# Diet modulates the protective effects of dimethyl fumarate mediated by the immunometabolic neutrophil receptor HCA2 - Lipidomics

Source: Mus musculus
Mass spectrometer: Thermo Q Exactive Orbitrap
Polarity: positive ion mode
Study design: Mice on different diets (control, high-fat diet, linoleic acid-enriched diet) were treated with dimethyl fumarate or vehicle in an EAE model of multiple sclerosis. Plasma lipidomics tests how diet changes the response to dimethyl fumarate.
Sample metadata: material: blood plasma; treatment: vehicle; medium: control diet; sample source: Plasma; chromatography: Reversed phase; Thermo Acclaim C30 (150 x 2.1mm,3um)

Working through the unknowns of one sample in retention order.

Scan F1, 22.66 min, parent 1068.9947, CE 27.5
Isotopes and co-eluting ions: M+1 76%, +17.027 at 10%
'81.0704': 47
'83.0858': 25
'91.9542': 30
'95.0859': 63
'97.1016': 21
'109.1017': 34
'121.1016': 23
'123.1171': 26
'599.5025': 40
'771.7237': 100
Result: By mass alone: 123.1171 C9H15+, 121.1016 C9H13+, 109.1017 C8H13+, 97.1016 C7H13+, 95.0859 C7H11+, 83.0858 C6H11+, 81.0704 C6H9+.

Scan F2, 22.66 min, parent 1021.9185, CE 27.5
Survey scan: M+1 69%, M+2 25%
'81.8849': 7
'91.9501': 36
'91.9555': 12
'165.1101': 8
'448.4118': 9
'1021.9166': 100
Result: Ion formula probably C65H122NaO6+. Another ion of the same compound would help confirm this.

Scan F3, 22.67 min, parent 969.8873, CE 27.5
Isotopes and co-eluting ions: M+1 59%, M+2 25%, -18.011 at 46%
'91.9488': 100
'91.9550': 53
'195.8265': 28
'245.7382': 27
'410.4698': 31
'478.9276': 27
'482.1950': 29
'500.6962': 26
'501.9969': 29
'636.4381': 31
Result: Ion formula C61H118NaO6+; adduct and structure open. Another ion of the same compound would help confirm this. Some main peaks are unassigned, so the spectrum may be mixed.

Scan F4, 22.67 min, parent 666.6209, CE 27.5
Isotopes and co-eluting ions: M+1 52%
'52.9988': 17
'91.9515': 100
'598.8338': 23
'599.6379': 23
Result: Likely inorganic or metal-containing ion. Estimated probability 0.65.

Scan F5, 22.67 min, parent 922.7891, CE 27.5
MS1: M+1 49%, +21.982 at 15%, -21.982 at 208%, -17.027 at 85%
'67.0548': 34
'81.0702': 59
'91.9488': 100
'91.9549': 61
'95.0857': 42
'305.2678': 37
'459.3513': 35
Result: Ion formula probably C59H104NO6+. Estimated probability 0.61.
Assigned peaks: 67.0548 C5H7+; 81.0702 C6H9+; 95.0857 C7H11+; 305.2678 C17H37O4+

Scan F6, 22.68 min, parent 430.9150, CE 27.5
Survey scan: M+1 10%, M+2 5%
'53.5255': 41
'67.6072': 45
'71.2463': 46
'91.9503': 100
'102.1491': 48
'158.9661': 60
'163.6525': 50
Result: Likely inorganic or metal-containing ion. A better scan would help confirm this. Estimated probability 0.78.

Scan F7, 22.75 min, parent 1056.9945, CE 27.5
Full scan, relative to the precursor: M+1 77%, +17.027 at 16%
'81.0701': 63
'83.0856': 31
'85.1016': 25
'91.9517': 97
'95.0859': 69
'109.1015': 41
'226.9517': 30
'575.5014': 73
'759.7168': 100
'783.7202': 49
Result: Ion formula probably C68H130NO6+. A better scan would help confirm this. Estimated probability 0.70.
Assigned peaks: 81.0701 C6H9+; 83.0856 C6H11+; 85.1016 C6H13+; 95.0859 C7H11+; 109.1015 C8H13+; 759.7168 C49H93NO4+•; 783.7202 C52H95O4+

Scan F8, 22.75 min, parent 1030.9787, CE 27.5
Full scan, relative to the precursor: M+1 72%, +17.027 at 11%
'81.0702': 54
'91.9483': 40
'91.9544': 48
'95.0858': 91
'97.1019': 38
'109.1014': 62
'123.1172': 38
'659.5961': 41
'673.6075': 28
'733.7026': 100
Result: By mass alone: 123.1172 C9H15+, 109.1014 C8H13+, 97.1019 C7H13+, 95.0858 C7H11+, 81.0702 C6H9+.

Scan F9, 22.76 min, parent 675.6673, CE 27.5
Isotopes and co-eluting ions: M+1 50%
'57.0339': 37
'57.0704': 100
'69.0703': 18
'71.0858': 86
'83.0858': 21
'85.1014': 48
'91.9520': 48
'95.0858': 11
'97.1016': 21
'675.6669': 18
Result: Tentative formulas, best first: C45H87O3+ (66% of fragment height). By mass alone: 97.1016 C7H13+, 95.0858 C7H11+, 85.1014 C6H13+, 83.0858 C6H11+, 71.0858 C5H11+, 69.0703 C5H9+, 57.0704 C4H9+, 57.0339 C3H5O+.

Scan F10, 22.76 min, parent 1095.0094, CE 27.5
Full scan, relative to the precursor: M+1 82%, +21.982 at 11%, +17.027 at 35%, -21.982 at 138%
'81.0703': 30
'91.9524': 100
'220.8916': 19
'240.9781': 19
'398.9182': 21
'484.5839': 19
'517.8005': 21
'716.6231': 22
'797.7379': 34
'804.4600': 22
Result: Ion formula C71H132NO6+; adduct and structure open. A better scan would help confirm this. Some main peaks are unassigned, so the spectrum may be mixed.

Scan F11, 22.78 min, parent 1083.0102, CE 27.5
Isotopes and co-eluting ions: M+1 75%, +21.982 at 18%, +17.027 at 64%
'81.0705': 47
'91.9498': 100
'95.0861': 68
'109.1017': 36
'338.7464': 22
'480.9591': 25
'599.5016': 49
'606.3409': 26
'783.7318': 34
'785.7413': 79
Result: By mass alone: 109.1017 C8H13+, 95.0861 C7H11+, 81.0705 C6H9+.

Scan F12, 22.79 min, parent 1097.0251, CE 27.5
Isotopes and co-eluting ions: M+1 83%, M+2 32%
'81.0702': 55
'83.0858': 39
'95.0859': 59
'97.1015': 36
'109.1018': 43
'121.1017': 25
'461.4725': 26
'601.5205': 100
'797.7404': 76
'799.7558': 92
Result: Ion formula C71H134NO6+; adduct and structure open. Likely class: Glycerolipids. Estimated probability 0.92.
Assigned peaks: 81.0702 C6H9+; 83.0858 C6H11+; 95.0859 C7H11+; 97.1015 C7H13+; 109.1018 C8H13+; 121.1017 C9H13+; 461.4725 C32H61O+; 797.7404 C53H97O4+; 799.7558 C53H99O4+

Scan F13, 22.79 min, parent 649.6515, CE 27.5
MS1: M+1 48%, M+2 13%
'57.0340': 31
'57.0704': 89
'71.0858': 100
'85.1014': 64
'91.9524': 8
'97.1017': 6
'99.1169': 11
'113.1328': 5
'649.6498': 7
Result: Tentative formulas, best first: C43H85O3+ (81% of fragment height). If right, neutral C43H84O3, [M+H]+. If C43H85O3+: peaks explained: 113.1328 C8H17+, 99.1169 C7H15+, 97.1017 C7H13+, 85.1014 C6H13+, 71.0858 C5H11+, 57.0704 C4H9+, 57.0340 C3H5O+.

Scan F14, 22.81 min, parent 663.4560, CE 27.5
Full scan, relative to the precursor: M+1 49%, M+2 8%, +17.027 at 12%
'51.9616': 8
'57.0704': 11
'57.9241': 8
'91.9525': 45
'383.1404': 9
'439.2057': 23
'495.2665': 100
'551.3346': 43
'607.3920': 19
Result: [M+H]+ of C42H63O4P; probably Tris(2,4-di-tert-butylphenyl)phosphate, CC(C)(C)c1ccc(OP(=O)(Oc2ccc(C(C)(C)C)cc2C(C)(C)C)Oc2ccc(C(C)(C)C)cc2C(C)(C)C)c(C(C)(C)C)c1 or a near isomer. Estimated probability 0.72.
Ranked candidates for C42H63O4P [M+H]+: 0.38 Tris(2,4-di-tert-butylphenyl)phosphate, CC(C)(C)c1ccc(OP(=O)(Oc2ccc(C(C)(C)C)cc2C(C)(C)C)Oc2ccc(C(C)(C)C)cc2C(C)(C)C)c(C(C)(C)C)c1; 0.04 tris(3,5-ditert-butylphenyl) phosphate, CC(C)(C)c1cc(OP(=O)(Oc2cc(C(C)(C)C)cc(C(C)(C)C)c2)Oc2cc(C(C)(C)C)cc(C(C)(C)C)c2)cc(C(C)(C)C)c1; 0.58 none of these
Assigned peaks: 57.0704 C4H9+; 383.1404 C22H24O4P+; 439.2057 C26H32O4P+; 495.2665 C30H40O4P+; 551.3346 C34H48O4P+; 607.3920 C38H56O4P+ (loss of C4H8)

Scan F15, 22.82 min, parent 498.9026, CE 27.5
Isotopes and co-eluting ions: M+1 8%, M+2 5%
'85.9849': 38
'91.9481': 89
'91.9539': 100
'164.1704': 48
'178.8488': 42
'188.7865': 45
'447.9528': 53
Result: Likely inorganic or metal-containing ion. Estimated probability 0.65.

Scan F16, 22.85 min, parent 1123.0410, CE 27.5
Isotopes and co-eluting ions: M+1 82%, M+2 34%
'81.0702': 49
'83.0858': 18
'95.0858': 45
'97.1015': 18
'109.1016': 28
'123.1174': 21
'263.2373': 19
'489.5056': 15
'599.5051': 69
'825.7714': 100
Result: Ion formula probably C73H136NO6+.
Assigned peaks: 81.0702 C6H9+; 83.0858 C6H11+; 95.0858 C7H11+; 97.1015 C7H13+; 109.1016 C8H13+; 123.1174 C9H15+; 263.2373 C18H31O+; 489.5056 C34H65O+; 825.7714 C55H101O4+

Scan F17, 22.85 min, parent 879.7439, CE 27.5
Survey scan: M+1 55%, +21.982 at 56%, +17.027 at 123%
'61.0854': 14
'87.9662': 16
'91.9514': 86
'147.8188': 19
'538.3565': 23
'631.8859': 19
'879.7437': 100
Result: Ion formula probably C57H99O6+. Another ion of the same compound would help confirm this. Some main peaks are unassigned, so the spectrum may be mixed.

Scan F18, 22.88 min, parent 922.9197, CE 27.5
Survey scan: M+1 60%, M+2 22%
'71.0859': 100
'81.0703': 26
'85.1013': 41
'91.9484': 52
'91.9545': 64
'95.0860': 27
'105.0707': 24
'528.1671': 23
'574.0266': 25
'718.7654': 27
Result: By mass alone: 105.0707 C8H9+, 95.0860 C7H11+, 85.1013 C6H13+, 81.0703 C6H9+, 71.0859 C5H11+.

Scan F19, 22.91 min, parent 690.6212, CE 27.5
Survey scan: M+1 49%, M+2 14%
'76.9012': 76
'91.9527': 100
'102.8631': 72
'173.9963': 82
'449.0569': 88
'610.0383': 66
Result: Ion formula probably C47H80NO2+. A better scan would help confirm this. Some main peaks are unassigned, so the spectrum may be mixed.

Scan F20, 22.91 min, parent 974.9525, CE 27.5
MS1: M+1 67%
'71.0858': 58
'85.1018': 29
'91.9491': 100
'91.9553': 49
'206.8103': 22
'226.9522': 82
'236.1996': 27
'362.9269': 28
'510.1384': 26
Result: By mass alone: 85.1018 C6H13+, 71.0858 C5H11+.

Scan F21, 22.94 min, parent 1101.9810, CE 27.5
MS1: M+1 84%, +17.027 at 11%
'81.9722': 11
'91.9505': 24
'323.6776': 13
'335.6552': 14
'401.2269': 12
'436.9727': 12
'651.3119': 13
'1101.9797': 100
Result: Ion formula probably C71H130NaO6+. Another ion of the same compound would help confirm this.

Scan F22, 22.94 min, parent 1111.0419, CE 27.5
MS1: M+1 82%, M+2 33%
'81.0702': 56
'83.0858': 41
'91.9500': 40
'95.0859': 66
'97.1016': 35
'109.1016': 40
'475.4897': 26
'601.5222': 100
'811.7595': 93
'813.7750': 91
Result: Ion formula C72H136NO6+; adduct and structure open. Likely class: Glycerolipids. Estimated probability 0.92.
Assigned peaks: 81.0702 C6H9+; 83.0858 C6H11+; 95.0859 C7H11+; 97.1016 C7H13+; 109.1016 C8H13+; 475.4897 C33H63O+; 811.7595 C54H99O4+; 813.7750 C54H101O4+

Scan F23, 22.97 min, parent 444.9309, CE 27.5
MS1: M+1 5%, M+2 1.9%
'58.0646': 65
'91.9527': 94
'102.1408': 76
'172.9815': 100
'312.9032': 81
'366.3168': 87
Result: Likely inorganic or metal-containing ion. A better scan would help confirm this. Estimated probability 0.78.

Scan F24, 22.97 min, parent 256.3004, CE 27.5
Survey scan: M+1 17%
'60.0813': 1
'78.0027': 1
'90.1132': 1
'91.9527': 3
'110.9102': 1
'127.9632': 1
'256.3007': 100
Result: Ion formula probably C17H38N+.

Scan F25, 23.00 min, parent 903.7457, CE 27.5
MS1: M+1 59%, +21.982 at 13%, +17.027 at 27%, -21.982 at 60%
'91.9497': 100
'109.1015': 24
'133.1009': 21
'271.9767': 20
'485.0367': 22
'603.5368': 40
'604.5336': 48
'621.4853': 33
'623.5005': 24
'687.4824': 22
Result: Ion formula probably C57H100NaO6+. Another ion of the same compound would help confirm this.

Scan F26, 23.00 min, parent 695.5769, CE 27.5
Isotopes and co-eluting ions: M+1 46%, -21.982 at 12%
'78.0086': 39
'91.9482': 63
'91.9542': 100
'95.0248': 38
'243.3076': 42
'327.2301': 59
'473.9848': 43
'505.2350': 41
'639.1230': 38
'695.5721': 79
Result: Ion formula probably C47H76NaO2+. Another ion of the same compound would help confirm this. Some main peaks are unassigned, so the spectrum may be mixed.

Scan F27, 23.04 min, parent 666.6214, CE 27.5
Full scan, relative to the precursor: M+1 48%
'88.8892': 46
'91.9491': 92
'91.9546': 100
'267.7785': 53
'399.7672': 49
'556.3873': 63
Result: Likely inorganic or metal-containing ion. Estimated probability 0.65.

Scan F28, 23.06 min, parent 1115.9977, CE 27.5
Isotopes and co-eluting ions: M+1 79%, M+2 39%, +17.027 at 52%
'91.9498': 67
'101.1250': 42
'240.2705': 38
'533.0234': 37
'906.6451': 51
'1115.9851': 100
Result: Ion formula probably C72H132NaO6+. Another ion of the same compound would help confirm this. Some main peaks are unassigned, so the spectrum may be mixed.

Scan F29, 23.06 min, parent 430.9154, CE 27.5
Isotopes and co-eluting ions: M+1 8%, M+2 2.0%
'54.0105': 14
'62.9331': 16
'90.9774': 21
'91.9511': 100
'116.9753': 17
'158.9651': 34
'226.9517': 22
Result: Likely inorganic or metal-containing ion. Estimated probability 0.80.

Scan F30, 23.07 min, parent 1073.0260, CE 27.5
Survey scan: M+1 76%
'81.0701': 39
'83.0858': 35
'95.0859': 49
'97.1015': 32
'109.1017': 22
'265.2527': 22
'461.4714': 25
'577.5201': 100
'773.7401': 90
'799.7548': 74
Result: Ion formula C69H134NO6+; adduct and structure open. Estimated probability 0.99.
Assigned peaks: 81.0701 C6H9+; 83.0858 C6H11+; 95.0859 C7H11+; 97.1015 C7H13+; 109.1017 C8H13+; 265.2527 C18H33O+; 461.4714 C32H61O+; 773.7401 C51H97O4+; 799.7548 C53H99O4+

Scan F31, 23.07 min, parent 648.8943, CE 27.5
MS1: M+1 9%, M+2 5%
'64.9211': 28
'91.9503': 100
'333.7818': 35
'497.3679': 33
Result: Likely inorganic or metal-containing ion. Estimated probability 0.65.

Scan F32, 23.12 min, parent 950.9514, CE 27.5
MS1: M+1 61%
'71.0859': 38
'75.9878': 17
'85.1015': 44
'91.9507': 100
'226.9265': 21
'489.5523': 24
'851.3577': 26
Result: By mass alone: 85.1015 C6H13+, 71.0859 C5H11+.

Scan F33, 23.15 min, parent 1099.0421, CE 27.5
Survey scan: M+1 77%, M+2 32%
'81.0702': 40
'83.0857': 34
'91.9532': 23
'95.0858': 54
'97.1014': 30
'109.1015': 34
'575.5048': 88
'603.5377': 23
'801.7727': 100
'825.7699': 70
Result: Ion formula probably C71H136NO6+.
Assigned peaks: 81.0702 C6H9+; 83.0857 C6H11+; 95.0858 C7H11+; 97.1014 C7H13+; 109.1015 C8H13+; 801.7727 C53H101O4+; 825.7699 C55H101O4+

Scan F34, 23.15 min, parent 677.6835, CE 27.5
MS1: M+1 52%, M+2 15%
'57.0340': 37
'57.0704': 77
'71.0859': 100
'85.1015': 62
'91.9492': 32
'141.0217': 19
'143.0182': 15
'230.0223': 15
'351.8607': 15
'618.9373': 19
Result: Tentative formulas, best first: C45H89O3+ (59% of fragment height). If right, neutral C45H88O3, [M+H]+. If C45H89O3+: assigned ions: 85.1015 C6H13+, 71.0859 C5H11+, 57.0704 C4H9+, 57.0340 C3H5O+.
